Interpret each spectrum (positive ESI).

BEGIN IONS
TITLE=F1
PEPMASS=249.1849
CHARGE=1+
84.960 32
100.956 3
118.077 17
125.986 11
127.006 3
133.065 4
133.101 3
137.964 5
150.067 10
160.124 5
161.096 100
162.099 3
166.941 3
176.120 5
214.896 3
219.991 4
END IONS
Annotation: C16H25O2+; most likely C16H24O2 as [M+H]+. No structure assigned. Elutes at 862 s.
Assigned peaks: 118.077 C9H10+•; 161.096 C11H13O+ loss of C5H12O

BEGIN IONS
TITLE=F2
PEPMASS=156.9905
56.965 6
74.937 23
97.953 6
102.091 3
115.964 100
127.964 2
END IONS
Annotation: Reads as inorganic or metal-containing ion. Elutes at 862 s.

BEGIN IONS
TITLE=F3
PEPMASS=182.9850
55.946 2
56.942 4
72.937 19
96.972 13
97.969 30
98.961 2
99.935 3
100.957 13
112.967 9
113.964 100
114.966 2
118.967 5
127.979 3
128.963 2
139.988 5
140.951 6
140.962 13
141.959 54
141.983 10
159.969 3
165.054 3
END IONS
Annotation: Reads as iron adduct ion (FeC5H7N2O2+). Elutes at 862 s.

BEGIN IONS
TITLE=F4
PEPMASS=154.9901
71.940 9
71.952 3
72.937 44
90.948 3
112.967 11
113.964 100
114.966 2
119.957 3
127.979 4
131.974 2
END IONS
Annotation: Reads as inorganic or metal-containing ion. Elutes at 862 s.

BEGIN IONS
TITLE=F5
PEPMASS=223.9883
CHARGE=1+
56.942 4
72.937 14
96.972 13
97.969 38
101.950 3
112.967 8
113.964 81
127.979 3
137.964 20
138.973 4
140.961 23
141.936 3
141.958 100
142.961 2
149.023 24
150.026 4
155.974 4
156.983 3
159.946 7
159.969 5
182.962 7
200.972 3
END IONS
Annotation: Reads as inorganic or metal-containing ion. Elutes at 863 s.

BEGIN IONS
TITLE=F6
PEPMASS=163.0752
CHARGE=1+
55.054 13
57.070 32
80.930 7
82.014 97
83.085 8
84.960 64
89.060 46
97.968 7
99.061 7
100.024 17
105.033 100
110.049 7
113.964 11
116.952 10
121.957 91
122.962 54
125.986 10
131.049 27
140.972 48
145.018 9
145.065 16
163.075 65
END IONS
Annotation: The ion is C10H11O2+. Some main peaks are unassigned, so the spectrum may be mixed. Elutes at 863 s.

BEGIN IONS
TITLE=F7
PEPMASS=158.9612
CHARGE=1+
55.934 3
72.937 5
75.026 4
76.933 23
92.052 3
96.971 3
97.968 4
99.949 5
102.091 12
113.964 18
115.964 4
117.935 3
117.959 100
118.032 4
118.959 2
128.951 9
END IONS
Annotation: Reads as inorganic or metal-containing ion. Elutes at 863 s.

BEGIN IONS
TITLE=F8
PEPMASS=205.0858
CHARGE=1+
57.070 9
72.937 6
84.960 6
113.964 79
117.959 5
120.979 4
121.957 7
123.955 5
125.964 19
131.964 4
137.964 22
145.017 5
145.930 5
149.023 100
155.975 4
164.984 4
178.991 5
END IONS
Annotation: [M+H-H2O]+ of C12H14O4; best candidate, uncertain: Monobutyl phthalate, CCCCOC(=O)c1ccccc1C(=O)O. Some main peaks are unassigned, so the spectrum may be mixed. Elutes at 864 s.

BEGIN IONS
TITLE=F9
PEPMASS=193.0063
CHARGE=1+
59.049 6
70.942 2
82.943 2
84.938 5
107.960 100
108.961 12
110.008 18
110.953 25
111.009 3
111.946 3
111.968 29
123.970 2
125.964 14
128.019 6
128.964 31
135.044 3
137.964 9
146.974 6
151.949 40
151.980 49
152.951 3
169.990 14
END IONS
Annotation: Reads as inorganic or metal-containing ion. Elutes at 864 s.

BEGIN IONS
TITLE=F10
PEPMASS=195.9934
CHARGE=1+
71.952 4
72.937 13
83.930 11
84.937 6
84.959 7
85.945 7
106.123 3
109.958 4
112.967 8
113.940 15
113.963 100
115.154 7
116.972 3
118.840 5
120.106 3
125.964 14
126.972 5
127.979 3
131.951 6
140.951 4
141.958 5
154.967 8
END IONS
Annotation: Reads as inorganic or metal-containing ion. Elutes at 864 s.

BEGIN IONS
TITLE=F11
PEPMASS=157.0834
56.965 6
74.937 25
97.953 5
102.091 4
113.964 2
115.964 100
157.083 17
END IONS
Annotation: The ion is C6H14NaO3+. This ion alone may not settle the call. Some main peaks are unassigned, so the spectrum may be mixed. Elutes at 865 s.

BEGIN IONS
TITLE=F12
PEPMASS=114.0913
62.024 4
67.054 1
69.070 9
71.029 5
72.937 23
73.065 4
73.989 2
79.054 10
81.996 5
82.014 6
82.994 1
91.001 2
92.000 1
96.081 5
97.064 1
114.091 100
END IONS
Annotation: The ion is C6H12NO+. Elutes at 866 s.

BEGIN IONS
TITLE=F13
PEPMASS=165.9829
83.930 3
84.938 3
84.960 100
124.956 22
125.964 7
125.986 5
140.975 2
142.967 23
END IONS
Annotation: Reads as inorganic or metal-containing ion. Elutes at 866 s.

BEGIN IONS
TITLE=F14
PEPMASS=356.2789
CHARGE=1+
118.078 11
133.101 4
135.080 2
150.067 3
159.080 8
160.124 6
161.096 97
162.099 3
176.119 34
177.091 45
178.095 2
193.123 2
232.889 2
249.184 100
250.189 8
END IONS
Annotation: Tentative composition C20H38NO4+. Elutes at 867 s.
Assigned peaks: 118.078 C9H10+•; 159.080 C11H11O+; 161.096 C11H13O+; 176.119 C12H16O+•; 177.091 C11H13O2+

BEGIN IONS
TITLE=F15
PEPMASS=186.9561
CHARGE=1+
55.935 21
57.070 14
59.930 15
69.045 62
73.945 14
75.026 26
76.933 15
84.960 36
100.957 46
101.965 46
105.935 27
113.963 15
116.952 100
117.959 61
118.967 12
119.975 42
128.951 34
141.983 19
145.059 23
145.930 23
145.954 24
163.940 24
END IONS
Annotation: Reads as inorganic or metal-containing ion. Elutes at 867 s.

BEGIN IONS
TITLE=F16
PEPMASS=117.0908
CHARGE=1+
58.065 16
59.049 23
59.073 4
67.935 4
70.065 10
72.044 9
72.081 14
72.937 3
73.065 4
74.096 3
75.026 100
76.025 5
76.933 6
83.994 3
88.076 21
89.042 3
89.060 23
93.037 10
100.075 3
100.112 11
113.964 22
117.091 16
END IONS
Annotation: Tentative composition C6H13O2+. Some main peaks are unassigned, so the spectrum may be mixed. Elutes at 867 s.

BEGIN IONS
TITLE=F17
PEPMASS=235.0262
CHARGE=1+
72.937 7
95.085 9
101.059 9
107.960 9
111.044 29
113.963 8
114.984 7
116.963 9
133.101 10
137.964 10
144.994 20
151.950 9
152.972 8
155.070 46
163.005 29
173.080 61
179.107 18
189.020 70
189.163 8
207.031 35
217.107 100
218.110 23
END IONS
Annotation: Reads as iron adduct ion (FeC7H15O5+). A better scan would help confirm this. Elutes at 867 s.

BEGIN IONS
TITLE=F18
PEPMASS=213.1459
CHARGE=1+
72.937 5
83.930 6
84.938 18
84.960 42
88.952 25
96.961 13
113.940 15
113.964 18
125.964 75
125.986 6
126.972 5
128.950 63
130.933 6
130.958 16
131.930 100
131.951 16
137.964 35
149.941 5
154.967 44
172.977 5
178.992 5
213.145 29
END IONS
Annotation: The ion is C10H22NaO3+. This ion alone may not settle the call. Some main peaks are unassigned, so the spectrum may be mixed. Elutes at 868 s.

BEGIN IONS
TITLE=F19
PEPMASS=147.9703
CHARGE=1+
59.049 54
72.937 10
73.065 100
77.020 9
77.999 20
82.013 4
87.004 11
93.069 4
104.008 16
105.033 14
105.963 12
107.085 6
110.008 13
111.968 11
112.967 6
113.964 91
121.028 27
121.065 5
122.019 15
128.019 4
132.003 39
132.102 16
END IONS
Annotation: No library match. No formula scored well. Elutes at 868 s.

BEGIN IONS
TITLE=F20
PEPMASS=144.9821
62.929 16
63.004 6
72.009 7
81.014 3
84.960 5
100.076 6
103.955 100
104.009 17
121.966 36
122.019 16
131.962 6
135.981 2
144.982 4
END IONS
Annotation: Reads as inorganic or metal-containing ion. A better scan would help confirm this. Elutes at 868 s.

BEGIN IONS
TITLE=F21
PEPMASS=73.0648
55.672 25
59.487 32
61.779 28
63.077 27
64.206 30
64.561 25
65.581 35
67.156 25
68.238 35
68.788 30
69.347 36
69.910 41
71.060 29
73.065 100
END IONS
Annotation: The ion is C4H9O+. A better scan would help confirm this. Elutes at 868 s.

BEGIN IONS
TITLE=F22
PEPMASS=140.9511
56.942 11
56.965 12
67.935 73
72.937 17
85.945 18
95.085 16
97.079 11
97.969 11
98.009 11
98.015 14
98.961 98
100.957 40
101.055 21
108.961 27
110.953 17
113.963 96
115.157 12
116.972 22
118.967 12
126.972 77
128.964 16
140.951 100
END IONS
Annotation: Reads as inorganic or metal-containing ion. Elutes at 869 s.

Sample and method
The study covers: Aspergillaceae sp., Meruliaceae sp.
Instrument: Q Exactive Plus
Sample metadata: material: unwetted wood shavings; extract: 50/50 methanol/water
Project: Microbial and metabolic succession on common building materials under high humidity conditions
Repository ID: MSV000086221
